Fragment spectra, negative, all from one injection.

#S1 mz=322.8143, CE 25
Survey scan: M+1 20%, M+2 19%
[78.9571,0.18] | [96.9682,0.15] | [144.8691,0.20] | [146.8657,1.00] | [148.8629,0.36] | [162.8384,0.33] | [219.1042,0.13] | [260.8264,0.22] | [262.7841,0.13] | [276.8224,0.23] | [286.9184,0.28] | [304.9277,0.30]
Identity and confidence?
Likely inorganic or metal-containing ion. Retention 44 s.

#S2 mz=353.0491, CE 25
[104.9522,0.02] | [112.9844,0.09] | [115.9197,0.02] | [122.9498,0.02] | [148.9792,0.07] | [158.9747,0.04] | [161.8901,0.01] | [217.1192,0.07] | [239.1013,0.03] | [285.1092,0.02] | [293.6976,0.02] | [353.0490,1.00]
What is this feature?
Likely inorganic or metal-containing ion. Retention 48 s.

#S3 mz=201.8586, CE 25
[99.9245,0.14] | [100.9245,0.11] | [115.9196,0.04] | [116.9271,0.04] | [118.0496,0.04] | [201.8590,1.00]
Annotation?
Likely inorganic or metal-containing ion. Retention 61 s.

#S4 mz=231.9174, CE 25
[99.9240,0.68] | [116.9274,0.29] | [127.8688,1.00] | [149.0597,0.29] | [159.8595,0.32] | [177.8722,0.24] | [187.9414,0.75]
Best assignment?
Likely inorganic or metal-containing ion. The spectrum may be mixed. Retention 85 s.

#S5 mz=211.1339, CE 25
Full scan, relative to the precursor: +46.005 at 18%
[147.8907,0.33] | [167.1436,1.00] (C11H19O- loss of CO2) | [211.1336,0.90] (precursor)
Best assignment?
Best ion formula, uncertain: C12H19O3-. Another ion of the same compound would help confirm this. Retention 93 s.

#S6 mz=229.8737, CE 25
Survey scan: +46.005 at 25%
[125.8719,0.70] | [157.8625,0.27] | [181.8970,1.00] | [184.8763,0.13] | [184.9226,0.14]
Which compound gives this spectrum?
Likely inorganic or metal-containing ion. Retention 119 s.

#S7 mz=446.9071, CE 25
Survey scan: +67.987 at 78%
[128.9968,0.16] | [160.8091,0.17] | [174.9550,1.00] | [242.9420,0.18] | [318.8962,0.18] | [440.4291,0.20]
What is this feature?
Likely inorganic or metal-containing ion. Retention 130 s.

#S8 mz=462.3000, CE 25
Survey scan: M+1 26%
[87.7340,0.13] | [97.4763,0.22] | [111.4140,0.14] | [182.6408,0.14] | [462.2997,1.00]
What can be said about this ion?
Ion formula C23H45NO6P-; adduct and structure open. A better scan would help confirm this. Retention 140 s.

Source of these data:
Organism or sample type: Homo sapiens
Mass spectrometer: Thermo Q Exactive Orbitrap
Sample: a blank or control run
Study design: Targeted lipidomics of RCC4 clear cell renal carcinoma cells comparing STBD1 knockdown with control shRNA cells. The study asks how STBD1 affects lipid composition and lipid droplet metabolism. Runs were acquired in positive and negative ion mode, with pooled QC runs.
Medium: DMEM with 10% fetal bovine serum
Material: renal cancer cells
Extract: methanol-chloroform lipid extraction
Method: negative ion mode
Genotype: control shRNA (shNC)
Strain: RCC4
Data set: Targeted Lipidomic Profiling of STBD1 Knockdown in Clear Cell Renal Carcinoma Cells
